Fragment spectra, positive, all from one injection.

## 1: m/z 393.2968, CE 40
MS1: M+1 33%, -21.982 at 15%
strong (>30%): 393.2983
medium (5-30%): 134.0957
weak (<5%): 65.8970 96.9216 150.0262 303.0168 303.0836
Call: Ion formula C22H42NaO4+; adduct and structure open. This scan alone may not settle the call. Retention time: 413 s.

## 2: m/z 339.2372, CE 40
strong (>30%): 55.0548 [C4H7+] 57.0704 [C4H9+] 69.0703 [C5H9+] 71.0860 [C5H11+] 81.0703 [C6H9+] 83.0859 [C6H11+] 89.0600 [C4H9O2+] 95.0858 [C7H11+] 97.1014 [C7H13+] 303.3034 321.3140
medium (5-30%): 67.0546 [C5H7+] 85.1015 [C6H13+] 93.0702 [C7H9+] 97.0650 [C6H9O+] 100.0757 109.1014 [C8H13+] 111.1171 [C8H15+] 114.0915 121.1012 [C9H13+] 135.1168 [C10H15+] 322.3188
Call: C16H35O7+; most likely C16H34O7 as [M+H]+. No structure assigned. This scan alone may not settle the call. The spectrum may be mixed. Retention time: 412 s.
Candidates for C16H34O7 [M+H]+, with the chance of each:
CC(O)COC(C)COC(C)COC(C)COCCOCCO 8%
CC(CO)OCC(C)OCC(C)OCC(C)OCCOCCO (in silico) 3%
other 89%

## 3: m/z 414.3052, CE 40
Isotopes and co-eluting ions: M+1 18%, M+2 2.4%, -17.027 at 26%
strong (>30%): 89.0600 [C4H9O2+] 119.0855 [C9H11+]
medium (5-30%): 59.0497 [C3H7O+] 91.0545 [C7H7+] 147.1013 [C7H15O3+] 205.1428 [C10H21O4+] 397.2791 [C19H41O8+]
weak (<5%): 87.0443 177.0882 263.1851
Call: C19H44NO8+; most likely C19H40O8 as [M+NH4]+. No structure assigned. Retention time: 411 s.

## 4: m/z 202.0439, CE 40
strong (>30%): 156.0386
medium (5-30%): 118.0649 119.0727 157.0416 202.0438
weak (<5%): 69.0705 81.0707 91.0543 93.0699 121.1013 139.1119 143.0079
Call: Ion formula C9H11ClNO2+; adduct and structure open. The selected precursor is its M+2 isotope peak. Retention time: 412 s.

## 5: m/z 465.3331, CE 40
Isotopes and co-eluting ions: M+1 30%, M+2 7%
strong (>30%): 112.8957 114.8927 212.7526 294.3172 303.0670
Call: Ion formula C26H50KO4+; adduct and structure open. Another ion of the same compound would help confirm this. Retention time: 411 s.

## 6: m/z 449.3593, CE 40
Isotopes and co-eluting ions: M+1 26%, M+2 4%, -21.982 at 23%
strong (>30%): 449.3589 [precursor]
weak (<5%): 50.0372 337.2350 [C18H34NaO4+]
Call: C26H50NaO4+; most likely C26H50O4 as [M+Na]+. No structure assigned. Retention time: 413 s.
Candidates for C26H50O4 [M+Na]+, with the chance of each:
bis (2ethylhexyl) sebacate, CCCCC(CC)COC(=O)CCCCCCCCC(=O)OCC(CC)CCCC 16%
Dioctyl sebacate, CCCCCCCCOC(=O)CCCCCCCCC(=O)OCCCCCCCC 12%
bis(6-methylheptyl) decanedioate, CC(C)CCCCCOC(=O)CCCCCCCCC(=O)OCCCCCC(C)C 7%
other 65%

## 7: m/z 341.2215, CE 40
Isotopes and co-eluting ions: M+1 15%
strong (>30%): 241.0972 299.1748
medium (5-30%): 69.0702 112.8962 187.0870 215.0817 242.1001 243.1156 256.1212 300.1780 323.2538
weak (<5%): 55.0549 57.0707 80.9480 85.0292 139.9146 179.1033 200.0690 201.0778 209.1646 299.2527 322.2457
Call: Neutral losses: C3H6 to 299.1748. Candidate ion formulas, none certain: C21H29N2O2+ (score 0.62, explains 48%). If C21H29N2O2+: main product ions: 299.1748 C18H23N2O2+, 241.0972 C14H13N2O2+, 215.0817 C12H11N2O2+, 187.0870 C11H11N2O+, 85.0292 C4H5O2+, 69.0702 C5H9+, 57.0707 C4H9+. Retention time: 413 s.

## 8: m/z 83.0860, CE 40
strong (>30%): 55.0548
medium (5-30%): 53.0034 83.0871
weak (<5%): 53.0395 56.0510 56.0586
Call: Neutral losses: C2H4 to 55.0548. By mass alone: 55.0548 C4H7+. The spectrum may be mixed. Retention time: 413 s.

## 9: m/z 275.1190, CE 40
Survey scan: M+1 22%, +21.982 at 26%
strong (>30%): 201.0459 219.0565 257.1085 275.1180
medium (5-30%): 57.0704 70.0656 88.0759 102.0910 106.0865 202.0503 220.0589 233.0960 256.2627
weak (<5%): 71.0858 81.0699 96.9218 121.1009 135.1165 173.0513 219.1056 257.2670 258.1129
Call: Neutral losses: H2O to 257.1085, C4H8 to 219.0565. By mass alone: 106.0865 C4H12NO2+, 88.0759 C4H10NO+, 71.0858 C5H11+, 70.0656 C4H8N+, 57.0704 C4H9+. Possible markers: 70.0656 (proline immonium). Candidate ion formulas, none certain: C15H16FN2O2+ (score 0.08, explains 75%). Retention time: 411 s.

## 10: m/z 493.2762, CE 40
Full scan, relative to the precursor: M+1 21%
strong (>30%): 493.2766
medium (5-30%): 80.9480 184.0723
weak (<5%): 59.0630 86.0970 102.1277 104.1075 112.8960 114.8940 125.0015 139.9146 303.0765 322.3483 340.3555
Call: By mass alone: 104.1075 C5H14NO+, 102.1277 C6H16N+, 86.0970 C5H12N+. Possible markers: 104.1075 (choline). Retention time: 412 s.

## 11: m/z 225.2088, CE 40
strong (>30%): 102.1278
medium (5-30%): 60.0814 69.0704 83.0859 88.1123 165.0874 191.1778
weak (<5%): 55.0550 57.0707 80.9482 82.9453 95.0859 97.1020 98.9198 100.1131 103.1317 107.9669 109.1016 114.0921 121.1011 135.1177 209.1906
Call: By mass alone: 102.1278 C6H16N+, 88.1123 C5H14N+, 60.0814 C3H10N+. Retention time: 411 s.

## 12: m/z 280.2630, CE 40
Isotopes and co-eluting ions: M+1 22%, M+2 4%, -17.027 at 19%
strong (>30%): 55.0548 [C4H7+] 67.0547 [C5H7+] 69.0703 [C5H9+] 81.0702 [C6H9+] 83.0859 [C6H11+] 95.0858 [C7H11+] 245.2259 [C18H29+] 263.2362 280.2628 [precursor]
medium (5-30%): 57.0703 [C4H9+] 79.0546 [C6H7+] 93.0703 [C7H9+] 97.1014 [C7H13+] 107.0856 [C8H11+] 109.1012 [C8H13+] 121.1010 [C9H13+] 123.1169 [C9H15+] 133.1011 [C10H13+] 135.1161 [C10H15+] 147.1181 149.1320 [C11H17+] 264.2397
Call: Ion formula C18H34NO+; adduct and structure open. Retention time: 412 s.

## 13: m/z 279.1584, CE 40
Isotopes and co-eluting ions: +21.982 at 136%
strong (>30%): 55.0548 [C4H7+] 67.0547 [C5H7+] 69.0704 [C5H9+] 81.0702 [C6H9+] 83.0860 [C6H11+] 95.0857 [C7H11+] 109.1014 [C8H13+] 149.0233 [C8H5O3+] 245.2259 263.2363
medium (5-30%): 57.0704 [C4H9+] 93.0705 [C7H9+] 97.1015 [C7H13+] 107.0858 [C8H11+] 114.0913 121.1008 [C9H13+] 123.1167 [C9H15+] 133.1011 [C10H13+] 135.1168 [C10H15+] 147.1172 [C11H15+] 161.1325 [C12H17+] 165.1629
Call: C16H23O4+; most likely C16H22O4 as [M+H]+. No structure assigned. Likely class: Benzene and substituted derivatives. Retention time: 413 s.
Candidates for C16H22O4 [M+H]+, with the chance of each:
Dibutyl phthalate, CCCCOC(=O)c1ccccc1C(=O)OCCCC 30%
Diisobutyl phthalate, CC(C)COC(=O)c1ccccc1C(=O)OCC(C)C 11%
other 59%

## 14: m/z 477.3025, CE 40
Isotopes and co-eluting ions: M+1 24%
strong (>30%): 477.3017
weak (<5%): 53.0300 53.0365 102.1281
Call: Ion formula C22H46NaO9+; adduct and structure open. Another ion of the same compound would help confirm this. Retention time: 413 s.

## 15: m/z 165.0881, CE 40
strong (>30%): 165.0886 [precursor]
medium (5-30%): 68.0249 69.0453 [C3H5N2+] 80.9481 82.0406 [C3H4N3+] 94.0400 [C4H4N3+] 98.0717 [C4H8N3+] 111.0667 [C4H7N4+] 120.0809 136.0622 [C5H6N5+] 138.0769 [C5H8N5+]
weak (<5%): 55.0294 [C2H3N2+] 56.0501 [C3H6N+] 57.0451 [C2H5N2+] 67.0543 72.0558 81.0700 95.0861 109.0511 [C4H5N4+] 109.1008 123.0668 [C5H7N4+] 124.0614
Call: Ion formula probably C6H9N6+. The call may need more than this one scan. Retention time: 411 s.

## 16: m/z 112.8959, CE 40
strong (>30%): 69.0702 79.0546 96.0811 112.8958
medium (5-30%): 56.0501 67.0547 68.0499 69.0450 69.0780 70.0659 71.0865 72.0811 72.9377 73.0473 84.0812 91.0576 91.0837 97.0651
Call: No confident match or formula. Retention time: 412 s.

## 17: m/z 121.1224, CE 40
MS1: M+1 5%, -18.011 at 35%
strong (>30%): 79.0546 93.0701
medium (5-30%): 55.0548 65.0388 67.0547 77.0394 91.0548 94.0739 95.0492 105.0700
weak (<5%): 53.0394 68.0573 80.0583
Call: No confident match or formula. Retention time: 412 s.

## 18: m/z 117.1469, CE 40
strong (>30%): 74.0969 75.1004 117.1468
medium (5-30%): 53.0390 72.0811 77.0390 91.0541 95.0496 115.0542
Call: Ion formula C7H18N+; adduct and structure open. The selected precursor is its M+1 isotope peak. Retention time: 413 s.

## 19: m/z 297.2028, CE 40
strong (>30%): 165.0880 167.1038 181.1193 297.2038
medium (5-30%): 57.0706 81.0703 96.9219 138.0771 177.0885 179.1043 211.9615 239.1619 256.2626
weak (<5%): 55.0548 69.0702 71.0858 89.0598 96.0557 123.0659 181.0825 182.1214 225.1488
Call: By mass alone: 81.0703 C6H9+. Retention time: 412 s.

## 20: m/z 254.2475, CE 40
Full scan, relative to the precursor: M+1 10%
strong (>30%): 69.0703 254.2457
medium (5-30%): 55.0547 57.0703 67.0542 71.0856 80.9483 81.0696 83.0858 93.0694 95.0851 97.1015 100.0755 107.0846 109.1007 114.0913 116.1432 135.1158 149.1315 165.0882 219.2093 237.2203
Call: By mass alone: 116.1432 C7H18N+, 114.0913 C6H12NO+, 100.0755 C5H10NO+, 97.1015 C7H13+, 95.0851 C7H11+, 83.0858 C6H11+, 81.0696 C6H9+, 71.0856 C5H11+, 69.0703 C5H9+, 67.0542 C5H7+, 57.0703 C4H9+, 55.0547 C4H7+. Retention time: 411 s.

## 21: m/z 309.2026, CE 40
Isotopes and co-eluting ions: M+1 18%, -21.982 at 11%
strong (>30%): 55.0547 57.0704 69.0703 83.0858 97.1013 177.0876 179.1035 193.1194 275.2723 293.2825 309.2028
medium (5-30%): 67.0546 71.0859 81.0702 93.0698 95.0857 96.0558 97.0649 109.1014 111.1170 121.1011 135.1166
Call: By mass alone: 111.1170 C8H15+, 109.1014 C8H13+, 97.1013 C7H13+, 97.0649 C6H9O+, 96.0558 C4H6N3+, 95.0857 C7H11+, 93.0698 C7H9+, 83.0858 C6H11+, 81.0702 C6H9+, 71.0859 C5H11+, 69.0703 C5H9+, 67.0546 C5H7+, 57.0704 C4H9+, 55.0547 C4H7+. Retention time: 411 s.

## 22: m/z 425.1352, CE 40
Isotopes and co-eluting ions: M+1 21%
strong (>30%): 85.0287 [C4H5O2+]
medium (5-30%): 60.0815 303.0756 365.1954
weak (<5%): 55.0555 57.0708 69.0703 [C5H9+] 81.0698 95.0862 112.8964 114.8937 144.1024 201.1140 203.1303 216.0896 307.2470 367.2850
Call: Tentatively Cc1ccc(C2OC3COC(c4ccc(C)cc4)OC3C(C(O)CO)O2)cc1 (C22H26O6, [M+K]+). Another ion of the same compound would help confirm this. Retention time: 411 s.

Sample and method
Organism or sample type: Homo sapiens
Instrument: Thermo Orbitrap Exploris 120
Preparation in this study: 10 uL whole blood extracted with 90 uL cold 5:3:2 methanol:acetonitrile:water, vortexed, centrifuged; positive mode dried and resuspended in 0.1% formic acid. C18 reversed phase LC, Orbitrap full MS 65-975 m/z, 120,000 resolution.
This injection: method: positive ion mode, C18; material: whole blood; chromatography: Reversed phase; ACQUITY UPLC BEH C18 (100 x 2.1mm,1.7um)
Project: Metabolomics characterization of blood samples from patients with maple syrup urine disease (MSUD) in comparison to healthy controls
